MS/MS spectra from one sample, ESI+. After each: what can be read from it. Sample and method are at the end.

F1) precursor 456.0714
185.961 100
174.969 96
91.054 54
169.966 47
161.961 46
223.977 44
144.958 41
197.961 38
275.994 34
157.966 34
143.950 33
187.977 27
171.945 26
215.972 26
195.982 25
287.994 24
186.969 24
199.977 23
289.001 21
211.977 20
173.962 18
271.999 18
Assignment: Reads as inorganic or metal-containing ion. Estimated probability 0.80. It comes off at 222 s.

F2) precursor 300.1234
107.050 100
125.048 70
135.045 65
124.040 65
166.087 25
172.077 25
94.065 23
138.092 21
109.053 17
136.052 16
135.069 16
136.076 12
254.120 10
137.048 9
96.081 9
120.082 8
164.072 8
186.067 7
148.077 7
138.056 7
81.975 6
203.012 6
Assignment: Best ion formula, uncertain: C17H18NO4+. Estimated probability 0.59. It comes off at 224 s.
Assigned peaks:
  94.065 C6H8N+
  96.081 C6H10N+
  107.050 C7H7O+ (C10H11NO3 lost)
  120.082 C8H10N+ (C9H8O4 lost)
  124.040 C6H6NO2+ (C11H12O2 lost)
  125.048 C6H7NO2+•
  135.045 C8H7O2+ (C9H11NO2 lost)
  135.069 C8H9NO+•
  136.052 C8H8O2+•
  136.076 C8H10NO+ (C9H8O3 lost)
  138.092 C8H12NO+ (C9H6O3 lost)

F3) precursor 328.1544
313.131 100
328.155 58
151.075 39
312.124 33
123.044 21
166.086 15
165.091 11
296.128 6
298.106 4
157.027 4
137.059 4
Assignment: The ion is C19H22NO4+. It comes off at 228 s.

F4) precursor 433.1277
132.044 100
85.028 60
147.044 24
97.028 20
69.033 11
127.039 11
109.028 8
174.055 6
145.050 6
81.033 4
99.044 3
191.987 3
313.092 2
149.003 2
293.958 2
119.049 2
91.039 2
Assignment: Candidate ion formulas, none certain: C17H25N2O9S+, score 0.79. If C17H25N2O9S+: fragment formulas: 174.055 C10H8NO2+, 147.044 C9H7O2+, 145.050 C6H9O4+, 132.044 C8H6NO+, 127.039 C6H7O3+, 109.028 C6H5O2+, 97.028 C5H5O2+, 85.028 C4H5O2+, 81.033 C5H5O+, 69.033 C4H5O+. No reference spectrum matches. It comes off at 230 s.

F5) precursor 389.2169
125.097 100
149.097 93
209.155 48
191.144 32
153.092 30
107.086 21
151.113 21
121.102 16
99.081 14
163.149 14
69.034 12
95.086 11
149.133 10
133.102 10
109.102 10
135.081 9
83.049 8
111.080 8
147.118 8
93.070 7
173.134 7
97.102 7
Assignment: Best ion formula, uncertain: C19H33O8+. Another ion of the same compound would help confirm this. It comes off at 236 s.

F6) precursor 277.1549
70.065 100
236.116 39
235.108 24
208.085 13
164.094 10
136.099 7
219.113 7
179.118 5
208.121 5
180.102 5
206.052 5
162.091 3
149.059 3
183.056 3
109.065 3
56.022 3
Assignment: Likely formula C15H20N2O3 ([M+H]+, ion C15H21N2O3+). A better scan would help confirm this. Estimated probability 0.79. It comes off at 248 s.
Assigned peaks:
  70.065 C4H8N+
  164.094 C9H12N2O+•
  179.118 C10H15N2O+ (C5H6O2 lost)
  180.102 C10H14NO2+ (C5H7NO lost)
  208.085 C10H12N2O3+•
  219.113 C12H15N2O2+ (C3H6O lost)
  235.108 C12H15N2O3+ (C3H6 lost)
  236.116 C12H16N2O3+•
Candidates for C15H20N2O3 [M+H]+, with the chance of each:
  12% NCCCCCNC(=O)C=Cc1ccc2c(c1)OCO2 (in silico)
  88% other

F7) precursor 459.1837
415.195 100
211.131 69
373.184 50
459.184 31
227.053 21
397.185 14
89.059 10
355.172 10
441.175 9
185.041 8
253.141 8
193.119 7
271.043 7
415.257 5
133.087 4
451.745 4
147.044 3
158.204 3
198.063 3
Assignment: Likely formula C19H32O11 ([M+Na]+, ion C19H32NaO11+). It comes off at 259 s.

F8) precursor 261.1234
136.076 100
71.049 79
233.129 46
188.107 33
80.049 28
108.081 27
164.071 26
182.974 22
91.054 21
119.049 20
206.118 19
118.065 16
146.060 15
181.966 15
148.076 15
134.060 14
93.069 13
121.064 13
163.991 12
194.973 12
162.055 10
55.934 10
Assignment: Likely formula C14H16N2O3 ([M+H]+, ion C14H17N2O3+). Estimated probability 0.87. It comes off at 264 s.
Assigned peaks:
  71.049 C4H7O+ (C10H10N2O2 lost)
  80.049 C5H6N+ (C9H11NO3 lost)
  91.054 C7H7+ (C7H10N2O3 lost)
  93.069 C7H9+ (C7H8N2O3 lost)
  108.081 C7H10N+ (C7H7NO3 lost)
  118.065 C8H8N+ (C6H9NO3 lost)
  119.049 C8H7O+ (C6H10N2O2 lost)
  121.064 C8H9O+ (C6H8N2O2 lost)
  134.060 C8H8NO+ (C6H9NO2 lost)
  136.076 C8H10NO+ (C6H7NO2 lost)
  146.060 C9H8NO+ (C5H9NO2 lost)
  148.076 C9H10NO+ (C5H7NO2 lost)
  162.055 C9H8NO2+ (C5H9NO lost)
  164.071 C9H10NO2+ (C5H7NO lost)
  188.107 C12H14NO+ (C2H3NO2 lost)
  206.118 C12H16NO2+ (C2HNO lost)
  233.129 C13H17N2O2+ (CO lost)

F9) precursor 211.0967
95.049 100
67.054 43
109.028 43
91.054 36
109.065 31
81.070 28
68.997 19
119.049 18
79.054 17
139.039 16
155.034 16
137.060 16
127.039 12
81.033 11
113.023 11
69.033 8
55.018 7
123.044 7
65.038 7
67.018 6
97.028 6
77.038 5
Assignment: Likely formula C11H14O4 ([M+H]+, ion C11H15O4+). Estimated probability 0.80. It comes off at 277 s.
Assigned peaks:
  55.018 C3H3O+ (C8H12O3 lost)
  65.038 C5H5+ (C6H10O4 lost)
  67.018 C4H3O+ (C7H12O3 lost)
  67.054 C5H7+ (C6H8O4 lost)
  68.997 C3HO2+ (C8H14O2 lost)
  69.033 C4H5O+ (C7H10O3 lost)
  77.038 C6H5+ (C5H10O4 lost)
  79.054 C6H7+ (C5H8O4 lost)
  81.033 C5H5O+ (C6H10O3 lost)
  81.070 C6H9+ (C5H6O4 lost)
  91.054 C7H7+ (C4H8O4 lost)
  95.049 C6H7O+ (C5H8O3 lost)
  97.028 C5H5O2+ (C6H10O2 lost)
  109.028 C6H5O2+ (C5H10O2 lost)
  109.065 C7H9O+ (C4H6O3 lost)
  113.023 C5H5O3+ (C6H10O lost)
  119.049 C8H7O+ (C3H8O3 lost)
  123.044 C7H7O2+ (C4H8O2 lost)
  127.039 C6H7O3+ (C5H8O lost)
  137.060 C8H9O2+ (C3H6O2 lost)
  139.039 C7H7O3+ (C4H8O lost)
  155.034 C7H7O4+ (C4H8 lost)

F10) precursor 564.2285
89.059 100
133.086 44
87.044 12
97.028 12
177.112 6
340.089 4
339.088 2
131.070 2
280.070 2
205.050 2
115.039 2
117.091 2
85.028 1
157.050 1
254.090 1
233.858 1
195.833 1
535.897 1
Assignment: Low-mass fragments fit 133.086 C6H13O3+, 97.028 C5H5O2+, 89.059 C4H9O2+, 87.044 C4H7O2+. Formula: undetermined. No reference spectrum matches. It comes off at 280 s.

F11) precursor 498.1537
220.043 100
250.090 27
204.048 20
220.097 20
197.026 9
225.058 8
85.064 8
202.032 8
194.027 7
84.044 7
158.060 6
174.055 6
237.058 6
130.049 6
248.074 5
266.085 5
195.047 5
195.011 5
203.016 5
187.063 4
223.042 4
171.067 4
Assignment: Low-mass fragments fit 130.049 C5H8NO3+, 85.064 C5H9O+, 84.044 C4H6NO+. Candidate ion formulas, none certain: C21H28N3O9S+, score 0.40. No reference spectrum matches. It comes off at 281 s.

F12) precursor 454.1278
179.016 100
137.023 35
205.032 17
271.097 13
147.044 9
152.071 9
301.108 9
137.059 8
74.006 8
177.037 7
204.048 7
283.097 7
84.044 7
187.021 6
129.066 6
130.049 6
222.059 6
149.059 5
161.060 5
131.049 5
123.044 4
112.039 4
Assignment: Best ion formula, uncertain: C19H24N3O8S+. Likely class: Carboxylic acids and derivatives. Estimated probability 0.59. It comes off at 281 s.
Assigned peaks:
  74.006 C2H4NS+
  84.044 C4H6NO+
  129.066 C5H9N2O2+
  130.049 C5H8NO3+
  131.049 C9H7O+
  137.023 C7H5O3+
  137.059 C8H9O2+
  147.044 C9H7O2+
  149.059 C9H9O2+
  152.071 C8H10NO2+
  161.060 C10H9O2+
  177.037 C10H9OS+
  179.016 C9H7O2S+
  187.021 C11H7OS+
  204.048 C11H10NOS+
  205.032 C11H9O2S+
  271.097 C11H17N3O3S+•
Candidates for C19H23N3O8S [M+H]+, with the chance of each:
  11% NC(CCC(=O)NC(CSC(=Cc1ccccc1)C(=O)O)C(=O)NCC(=O)O)C(=O)O (in silico)
  3% NC(CCC(=O)NC(CSC(C=O)C(=O)c1ccccc1)C(=O)NCC(=O)O)C(=O)O (in silico)
  86% other

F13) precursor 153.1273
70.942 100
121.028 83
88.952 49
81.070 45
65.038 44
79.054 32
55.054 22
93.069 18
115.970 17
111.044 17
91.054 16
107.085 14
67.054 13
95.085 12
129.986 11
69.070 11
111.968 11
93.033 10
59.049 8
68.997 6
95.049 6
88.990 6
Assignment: Likely formula C10H16O ([M+H]+, ion C10H17O+). Much of the strong signal is not assigned to this ion. It comes off at 286 s.

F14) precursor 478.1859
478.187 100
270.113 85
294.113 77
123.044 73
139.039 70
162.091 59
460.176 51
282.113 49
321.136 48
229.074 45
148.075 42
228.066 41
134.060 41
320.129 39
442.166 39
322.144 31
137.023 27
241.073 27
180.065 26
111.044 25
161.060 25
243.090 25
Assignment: Likely formula C27H27NO7 ([M+H]+, ion C27H28NO7+). Estimated probability 0.80. It comes off at 287 s.
Assigned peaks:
  111.044 C6H7O2+
  123.044 C7H7O2+
  134.060 C8H8NO+
  137.023 C7H5O3+
  139.039 C7H7O3+
  148.075 C9H10NO+
  161.060 C10H9O2+
  162.091 C10H12NO+
  180.065 C9H10NO3+
  228.066 C13H10NO3+
  229.074 C13H11NO3+•
  241.073 C14H11NO3+•
  460.176 C27H26NO6+ (H2O lost)
  478.187 precursor

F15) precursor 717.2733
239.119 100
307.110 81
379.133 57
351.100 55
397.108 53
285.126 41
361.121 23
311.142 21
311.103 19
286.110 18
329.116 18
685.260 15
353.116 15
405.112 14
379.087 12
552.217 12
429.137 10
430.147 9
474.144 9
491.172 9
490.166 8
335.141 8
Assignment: Likely formula C35H42N4O11 ([M+Na]+, ion C35H42N4NaO11+). Another ion of the same compound would help confirm this. Estimated probability 0.82. It comes off at 293 s.
Assigned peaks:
  285.126 C21H17O+
  286.110 C19H14N2O+•
  311.103 C20H16NaO2+
  311.142 C23H19O+
  329.116 C22H17O3+
  379.133 C14H23N2O10+
  397.108 C14H20N3NaO9+•
  430.147 C20H25NNaO8+

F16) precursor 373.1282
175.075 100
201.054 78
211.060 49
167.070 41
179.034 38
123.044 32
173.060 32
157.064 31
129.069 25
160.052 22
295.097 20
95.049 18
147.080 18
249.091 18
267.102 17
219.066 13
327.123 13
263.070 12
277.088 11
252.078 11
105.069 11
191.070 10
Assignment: Likely formula C20H20O7 ([M+H]+, ion C20H21O7+). Estimated probability 0.85. It comes off at 295 s.
Assigned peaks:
  95.049 C6H7O+
  105.069 C8H9+
  123.044 C7H7O2+
  129.069 C10H9+
  147.080 C10H11O+
  157.064 C11H9O+
  160.052 C10H8O2+•
  167.070 C9H11O3+
  173.060 C11H9O2+
  175.075 C11H11O2+ (C9H10O5 lost)
  179.034 C9H7O4+ (C11H14O3 lost)
  191.070 C11H11O3+ (C9H10O4 lost)
  201.054 C12H9O3+ (C8H12O4 lost)
  211.060 C10H11O5+ (C10H10O2 lost)
  219.066 C12H11O4+ (C8H10O3 lost)
  249.091 C17H13O2+ (C3H8O5 lost)
  252.078 C16H12O3+•
  263.070 C17H11O3+ (C3H10O4 lost)
  267.102 C17H15O3+ (C3H6O4 lost)
  327.123 C19H19O5+ (CH2O2 lost)

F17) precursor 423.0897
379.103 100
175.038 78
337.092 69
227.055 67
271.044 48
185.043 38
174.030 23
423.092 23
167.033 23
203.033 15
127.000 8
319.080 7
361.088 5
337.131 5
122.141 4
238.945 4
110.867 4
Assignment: Likely formula C17H20O11 ([M+Na]+, ion C17H20NaO11+). Likely class: Organooxygen compounds. Estimated probability 0.96. It comes off at 305 s.
Assigned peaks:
  127.000 C3H4NaO4+
  167.033 C8H7O4+
  174.030 C10H6O3+•
  175.038 C10H7O3+
  185.043 C8H9O5+
  203.033 C11H7O4+
  227.055 C10H11O6+ (C7H9NaO5 lost)
  271.044 C11H11O8+ (C6H9NaO3 lost)
  319.080 C16H15O7+ (CH5NaO4 lost)
  337.092 C16H17O8+ (CH3NaO3 lost)
  361.088 C16H18NaO8+ (CH2O3 lost)
  423.092 precursor
Candidates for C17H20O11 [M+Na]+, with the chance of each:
  21% COC(=O)c1ccccc1OC1OC(COC(=O)CC(=O)O)C(O)C(O)C1O (in silico)
  79% other

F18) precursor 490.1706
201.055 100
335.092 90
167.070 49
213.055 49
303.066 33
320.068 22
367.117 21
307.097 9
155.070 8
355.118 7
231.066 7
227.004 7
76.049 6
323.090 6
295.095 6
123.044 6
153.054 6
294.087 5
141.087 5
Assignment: Low-mass fragments fit 155.070 C8H11O3+, 153.054 C8H9O3+, 123.044 C7H7O2+. Formula: undetermined. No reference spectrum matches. It comes off at 309 s.

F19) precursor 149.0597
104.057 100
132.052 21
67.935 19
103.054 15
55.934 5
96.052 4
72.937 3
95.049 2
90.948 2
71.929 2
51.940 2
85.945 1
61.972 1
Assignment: Best ion formula, uncertain: C9H9O2+. Much of the strong signal is not assigned to this ion. It comes off at 309 s.

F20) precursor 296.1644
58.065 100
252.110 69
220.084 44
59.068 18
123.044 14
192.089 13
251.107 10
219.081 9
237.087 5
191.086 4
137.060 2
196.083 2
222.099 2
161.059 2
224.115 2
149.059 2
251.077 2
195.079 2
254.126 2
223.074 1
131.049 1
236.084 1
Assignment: Best ion formula, uncertain: C19H22NO2+. Much of the strong signal is not assigned to this ion. It comes off at 311 s.

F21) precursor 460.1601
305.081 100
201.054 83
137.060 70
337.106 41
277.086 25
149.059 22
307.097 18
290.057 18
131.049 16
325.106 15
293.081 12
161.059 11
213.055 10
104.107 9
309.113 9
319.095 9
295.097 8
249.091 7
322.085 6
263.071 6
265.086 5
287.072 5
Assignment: Low-mass fragments fit 137.060 C8H9O2+, 104.107 C5H14NO+. Formula: undetermined. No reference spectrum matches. It comes off at 312 s.

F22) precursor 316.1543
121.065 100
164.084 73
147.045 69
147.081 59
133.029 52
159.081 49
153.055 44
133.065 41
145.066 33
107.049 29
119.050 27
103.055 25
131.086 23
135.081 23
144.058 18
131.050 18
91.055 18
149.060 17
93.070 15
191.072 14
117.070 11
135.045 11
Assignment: The ion is C18H22NO4+. It comes off at 313 s.

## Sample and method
Sample origin: Piper
Mass spectrometer: Orbitrap ID-X
Preparation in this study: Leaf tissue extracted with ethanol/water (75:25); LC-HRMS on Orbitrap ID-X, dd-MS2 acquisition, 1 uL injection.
Material: leaf
Extract: ethanol/water 75:25
Method: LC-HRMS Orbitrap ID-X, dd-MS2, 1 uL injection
Title: Piper Plants LC-HRMS Screening
